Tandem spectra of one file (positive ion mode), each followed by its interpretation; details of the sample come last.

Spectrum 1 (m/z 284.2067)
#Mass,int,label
57.070,23,
59.061,47,
73.028,30,
87.044,35,
89.060,999,C4H9O2+ (C8H21NO4 lost)
90.063,71,
107.070,33,
133.086,522,C6H13O3+ (C6H17NO3 lost)
134.089,52,
151.096,26,
175.096,25,
177.112,106,
195.122,28,
215.059,35,
225.091,38,
239.149,474,C10H23O6+ (C2H7N lost)
240.152,40,
243.055,30,
253.086,111,
-> [M+NH4]+ of C12H26O6; best candidate, uncertain: 3,6,9,12,15-Pentaoxaheptadecan-1-ol, CCOCCOCCOCCOCCOCCO. Observed at 62 s.
Chance of each structure for C12H26O6 [M+NH4]+: 3,6,9,12,15-Pentaoxaheptadecan-1-ol, CCOCCOCCOCCOCCOCCO (0.53); something else (0.47)

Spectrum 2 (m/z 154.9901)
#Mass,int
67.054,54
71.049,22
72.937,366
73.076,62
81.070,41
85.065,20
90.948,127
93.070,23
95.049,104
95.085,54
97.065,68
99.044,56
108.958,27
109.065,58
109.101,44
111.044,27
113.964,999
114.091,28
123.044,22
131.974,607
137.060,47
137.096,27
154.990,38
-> Likely inorganic or metal-containing ion. Observed at 70 s.

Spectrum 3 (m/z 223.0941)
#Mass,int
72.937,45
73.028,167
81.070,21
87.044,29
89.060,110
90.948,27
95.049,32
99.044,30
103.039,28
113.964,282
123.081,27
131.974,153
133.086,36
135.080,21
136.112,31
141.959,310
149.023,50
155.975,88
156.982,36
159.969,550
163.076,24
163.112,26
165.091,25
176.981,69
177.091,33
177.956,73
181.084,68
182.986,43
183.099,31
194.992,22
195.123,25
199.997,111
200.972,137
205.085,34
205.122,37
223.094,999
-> Tentative composition C10H16NaO4+. Another ion of the same compound would help confirm this. Much of the strong signal is not assigned to this ion. Observed at 58 s.

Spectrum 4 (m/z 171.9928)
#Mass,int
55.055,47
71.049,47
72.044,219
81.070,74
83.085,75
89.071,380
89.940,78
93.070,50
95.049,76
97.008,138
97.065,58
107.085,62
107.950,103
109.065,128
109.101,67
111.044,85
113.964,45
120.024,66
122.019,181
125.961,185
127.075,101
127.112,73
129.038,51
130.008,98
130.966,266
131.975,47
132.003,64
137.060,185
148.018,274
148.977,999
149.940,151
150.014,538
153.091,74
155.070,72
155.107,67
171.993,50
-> Reads as iron adduct ion (FeC4H8N2O2+). This scan alone may not settle the call. Observed at 68 s.

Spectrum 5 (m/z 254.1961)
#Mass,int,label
57.070,142,C4H9+ (C7H19NO5 lost)
59.049,257,C3H7O+ (C8H21NO4 lost)
69.070,156,C5H9+ (C6H19NO5 lost)
71.049,103,C4H7O+ (C7H21NO4 lost)
71.086,114,C5H11+ (C6H17NO5 lost)
73.028,102,C3H5O2+ (C8H23NO3 lost)
81.070,222,C6H9+ (C5H19NO5 lost)
83.085,155,C6H11+ (C5H17NO5 lost)
87.044,805,C4H7O2+ (C7H21NO3 lost)
89.060,999,C4H9O2+ (C7H19NO3 lost)
90.063,100,
93.070,109,C7H9+ (C4H19NO5 lost)
95.049,117,C6H7O+ (C5H21NO4 lost)
95.085,215,C7H11+ (C4H17NO5 lost)
97.065,129,C6H9O+ (C5H19NO4 lost)
97.101,85,C7H13+ (C4H15NO5 lost)
99.044,136,C5H7O2+ (C6H21NO3 lost)
103.075,222,C5H11O2+ (C6H17NO3 lost)
107.085,108,C8H11+ (C3H17NO5 lost)
109.065,114,C7H9O+ (C4H19NO4 lost)
109.101,159,C8H13+ (C3H15NO5 lost)
111.080,101,C7H11O+ (C4H17NO4 lost)
121.101,86,C9H13+ (C2H15NO5 lost)
133.086,341,C6H13O3+ (C5H15NO2 lost)
135.117,110,C10H15+ (CH13NO5 lost)
147.101,85,
151.096,871,C6H15O4+ (C5H13NO lost)
175.097,145,
177.091,101,
195.102,117,
209.138,409,C9H21O5+ (C2H7N lost)
211.054,226,
213.922,116,
231.031,117,
237.111,93,
254.197,97,C11H28NO5+ (precursor)
-> C11H28NO5+; most likely C11H24O5 as [M+NH4]+. No structure assigned. Observed at 70 s.

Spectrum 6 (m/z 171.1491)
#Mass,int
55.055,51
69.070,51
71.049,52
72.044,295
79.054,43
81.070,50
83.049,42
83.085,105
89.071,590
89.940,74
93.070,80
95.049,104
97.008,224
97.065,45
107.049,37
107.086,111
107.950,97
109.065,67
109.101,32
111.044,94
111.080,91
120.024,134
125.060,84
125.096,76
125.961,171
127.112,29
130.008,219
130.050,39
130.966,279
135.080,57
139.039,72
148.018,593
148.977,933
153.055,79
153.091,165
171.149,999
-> Tentative composition C9H19N2O+. This scan alone may not settle the call. Much of the strong signal is not assigned to this ion. Observed at 56 s.

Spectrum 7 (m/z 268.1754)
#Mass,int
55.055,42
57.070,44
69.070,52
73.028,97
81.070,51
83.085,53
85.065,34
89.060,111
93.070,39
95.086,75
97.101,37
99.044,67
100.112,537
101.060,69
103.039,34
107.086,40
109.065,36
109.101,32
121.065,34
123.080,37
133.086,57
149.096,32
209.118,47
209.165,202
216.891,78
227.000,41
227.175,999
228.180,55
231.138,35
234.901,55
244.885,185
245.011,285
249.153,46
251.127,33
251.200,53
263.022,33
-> Tentative composition C11H26NO6+. This scan alone may not settle the call. Much of the strong signal is not assigned to this ion. Observed at 62 s.

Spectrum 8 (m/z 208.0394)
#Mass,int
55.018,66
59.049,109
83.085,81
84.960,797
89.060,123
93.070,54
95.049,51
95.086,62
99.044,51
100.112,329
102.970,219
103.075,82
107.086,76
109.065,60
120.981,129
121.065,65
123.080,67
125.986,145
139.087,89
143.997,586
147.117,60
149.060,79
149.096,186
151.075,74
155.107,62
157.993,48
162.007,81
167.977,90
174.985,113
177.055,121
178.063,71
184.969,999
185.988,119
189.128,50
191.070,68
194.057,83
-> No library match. No confident formula. Fragments with one fitting formula: 89.060 C4H9O2+, 59.049 C3H7O+, 55.018 C3H3O+. Observed at 64 s.

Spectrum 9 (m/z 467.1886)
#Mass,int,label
70.031,12,
85.028,30,C4H5O2+
95.128,13,
113.080,14,
115.039,22,C5H7O3+
123.044,23,C7H7O2+
133.050,22,C5H9O4+
155.070,144,C8H11O3+
181.050,62,C9H9O4+
266.906,14,
313.921,15,
449.175,49,
467.188,999,C21H32NaO10+ (precursor)
-> C21H32NaO10+; most likely C21H32O10 as [M+Na]+. No structure assigned. Another ion of the same compound would help confirm this. Observed at 60 s.

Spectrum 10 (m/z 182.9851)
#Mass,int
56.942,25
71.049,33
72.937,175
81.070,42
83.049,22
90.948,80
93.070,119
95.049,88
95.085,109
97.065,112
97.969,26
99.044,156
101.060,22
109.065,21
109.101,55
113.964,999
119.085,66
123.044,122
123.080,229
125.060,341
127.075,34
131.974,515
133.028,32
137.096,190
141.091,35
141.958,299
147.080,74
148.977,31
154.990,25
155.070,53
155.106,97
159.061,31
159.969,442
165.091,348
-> Reads as iron adduct ion (FeC5H7N2O2+). Observed at 66 s.

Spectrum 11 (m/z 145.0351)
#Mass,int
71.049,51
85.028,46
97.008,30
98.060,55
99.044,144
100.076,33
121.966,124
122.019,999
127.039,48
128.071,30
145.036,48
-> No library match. No confident formula. Fragments with one fitting formula: 99.044 C5H7O2+, 71.049 C4H7O+. Observed at 67 s.

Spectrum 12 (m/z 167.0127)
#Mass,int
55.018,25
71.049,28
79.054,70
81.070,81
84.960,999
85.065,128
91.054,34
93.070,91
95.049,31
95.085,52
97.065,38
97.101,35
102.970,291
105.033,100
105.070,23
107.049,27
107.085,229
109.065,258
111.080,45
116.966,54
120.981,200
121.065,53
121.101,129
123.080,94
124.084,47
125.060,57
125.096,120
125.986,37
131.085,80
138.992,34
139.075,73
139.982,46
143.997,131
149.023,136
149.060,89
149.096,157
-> Likely inorganic or metal-containing ion. This scan alone may not settle the call. Observed at 67 s.

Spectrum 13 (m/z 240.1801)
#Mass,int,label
57.070,67,C4H9+ (C6H17NO5 lost)
69.070,62,C5H9+ (C5H17NO5 lost)
71.049,74,C4H7O+ (C6H19NO4 lost)
73.028,93,C3H5O2+ (C7H21NO3 lost)
81.070,82,C6H9+ (C4H17NO5 lost)
89.060,999,C4H9O2+ (C6H17NO3 lost)
90.063,69,
93.070,71,C7H9+ (C3H17NO5 lost)
95.049,95,C6H7O+ (C4H19NO4 lost)
95.085,134,C7H11+ (C3H15NO5 lost)
97.065,66,C6H9O+ (C4H17NO4 lost)
99.044,173,C5H7O2+ (C5H19NO3 lost)
105.034,91,
107.070,56,C4H11O3+ (C6H15NO2 lost)
107.085,63,C8H11+ (C2H15NO5 lost)
109.065,58,C7H9O+ (C3H17NO4 lost)
109.101,71,C8H13+ (C2H13NO5 lost)
111.081,81,C7H11O+ (C3H15NO4 lost)
114.091,74,
121.101,61,C9H13+ (CH13NO5 lost)
123.080,65,C8H11O+ (C2H15NO4 lost)
133.086,430,
135.081,61,
153.091,74,
163.076,104,
177.091,67,
177.112,52,C8H17O4+ (C2H9NO lost)
181.050,135,
181.086,158,
183.102,53,
195.123,540,C8H19O5+ (C2H7N lost)
199.997,57,
205.087,58,
217.015,56,
218.006,57,
223.096,121,
-> C10H26NO5+; most likely C10H22O5 as [M+NH4]+. No structure assigned. This scan alone may not settle the call. Observed at 71 s.

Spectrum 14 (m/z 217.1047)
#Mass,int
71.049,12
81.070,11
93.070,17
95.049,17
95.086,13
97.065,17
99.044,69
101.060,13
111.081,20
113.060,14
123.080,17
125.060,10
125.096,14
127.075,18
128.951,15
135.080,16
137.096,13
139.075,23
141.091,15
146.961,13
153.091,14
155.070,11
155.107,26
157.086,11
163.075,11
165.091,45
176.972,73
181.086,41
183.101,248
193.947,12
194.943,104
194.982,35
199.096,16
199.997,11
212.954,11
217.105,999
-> Tentative composition C8H18NaO5+. This spectrum alone may not be enough to confirm it. Observed at 59 s.

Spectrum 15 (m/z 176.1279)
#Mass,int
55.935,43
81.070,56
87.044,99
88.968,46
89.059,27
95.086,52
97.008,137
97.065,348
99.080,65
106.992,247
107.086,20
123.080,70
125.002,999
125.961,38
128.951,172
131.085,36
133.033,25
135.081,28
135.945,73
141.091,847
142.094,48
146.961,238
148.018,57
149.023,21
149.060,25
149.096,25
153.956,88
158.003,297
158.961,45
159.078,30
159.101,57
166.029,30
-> C8H18NO3+; most likely C8H14O3 as [M+NH4]+. No structure assigned. Much of the strong signal is not assigned to this ion. Observed at 59 s.

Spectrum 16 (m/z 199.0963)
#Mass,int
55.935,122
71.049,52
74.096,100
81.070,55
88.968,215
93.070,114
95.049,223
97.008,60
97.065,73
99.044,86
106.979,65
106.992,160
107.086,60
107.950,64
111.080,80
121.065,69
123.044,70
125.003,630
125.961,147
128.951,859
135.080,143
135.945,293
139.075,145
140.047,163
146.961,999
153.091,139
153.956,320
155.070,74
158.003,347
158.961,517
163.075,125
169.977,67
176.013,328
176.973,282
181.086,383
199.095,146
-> C10H15O4+; most likely C10H14O4 as [M+H]+. No structure assigned. Much of the strong signal is not assigned to this ion. Observed at 60 s.

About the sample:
Source given for the study: built environment
Mass spectrometer: Q Exactive
Preparation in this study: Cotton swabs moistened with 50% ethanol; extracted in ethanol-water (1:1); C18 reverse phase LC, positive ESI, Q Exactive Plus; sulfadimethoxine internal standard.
Sample metadata: surface location: floor_lab; setting: research building; material: cloth surface swab; method: C18 positive ESI Q Exactive Plus; extract: 50% ethanol
Dataset: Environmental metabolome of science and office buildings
Keywords: built environment
